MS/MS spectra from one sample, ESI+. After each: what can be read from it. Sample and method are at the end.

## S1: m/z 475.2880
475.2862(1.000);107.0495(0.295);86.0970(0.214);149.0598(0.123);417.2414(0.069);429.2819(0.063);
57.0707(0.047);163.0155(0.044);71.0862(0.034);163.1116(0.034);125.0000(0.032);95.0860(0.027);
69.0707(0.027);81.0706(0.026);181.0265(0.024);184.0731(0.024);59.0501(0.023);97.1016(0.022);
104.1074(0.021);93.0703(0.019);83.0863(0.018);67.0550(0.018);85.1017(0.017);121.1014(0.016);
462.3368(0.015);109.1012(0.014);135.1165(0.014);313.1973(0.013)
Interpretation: By mass alone: 121.1014 C9H13+, 107.0495 C7H7O+, 104.1074 C5H14NO+, 97.1016 C7H13+, 95.0860 C7H11+, 93.0703 C7H9+, 86.0970 C5H12N+, 85.1017 C6H13+, 83.0863 C6H11+, 81.0706 C6H9+, 71.0862 C5H11+. Formula: undetermined. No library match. Observed at 63.4 min.

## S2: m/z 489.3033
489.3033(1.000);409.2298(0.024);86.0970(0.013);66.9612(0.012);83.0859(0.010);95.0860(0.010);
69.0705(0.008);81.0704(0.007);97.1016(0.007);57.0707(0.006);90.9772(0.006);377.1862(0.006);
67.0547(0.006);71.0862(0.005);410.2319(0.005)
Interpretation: By mass alone: 97.1016 C7H13+, 95.0860 C7H11+, 86.0970 C5H12N+, 83.0859 C6H11+, 81.0704 C6H9+, 71.0862 C5H11+, 69.0705 C5H9+, 67.0547 C5H7+. Possible markers: 86.0970 (leucine or isoleucine immonium). Formula: undetermined. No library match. Observed at 63.4 min.

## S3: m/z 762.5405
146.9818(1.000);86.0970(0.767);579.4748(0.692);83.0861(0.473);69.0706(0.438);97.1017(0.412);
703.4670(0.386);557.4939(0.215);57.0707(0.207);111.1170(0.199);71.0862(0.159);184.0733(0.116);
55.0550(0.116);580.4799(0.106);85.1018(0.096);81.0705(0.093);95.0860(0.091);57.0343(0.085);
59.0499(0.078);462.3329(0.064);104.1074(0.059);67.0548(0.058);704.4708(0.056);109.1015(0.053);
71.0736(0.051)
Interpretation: C42H78NNaO7P+; most likely C42H78NO7P as [M+Na]+. No structure assigned. Likely class: Glycerophospholipids. (p = 0.85). Observed at 63.4 min.
Peak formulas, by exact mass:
462.3329 = C22H50NNaO5P+
146.9818 = C2H5NaO4P+
111.1170 = C8H15+
109.1015 = C8H13+
104.1074 = C5H14NO+
97.1017 = C7H13+
95.0860 = C7H11+
86.0970 = C5H12N+
85.1018 = C6H13+
83.0861 = C6H11+
81.0705 = C6H9+
71.0862 = C5H11+
69.0706 = C5H9+
67.0548 = C5H7+
59.0499 = C3H7O+
57.0707 = C4H9+
57.0343 = C3H5O+
55.0550 = C4H7+

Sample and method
Species: Bathymodiolus gladius
Acquired on: Q Exactive
Preparation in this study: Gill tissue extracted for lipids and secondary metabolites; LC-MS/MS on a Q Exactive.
Material: gill tissue
Title: Bathymodiolus comp
MassIVE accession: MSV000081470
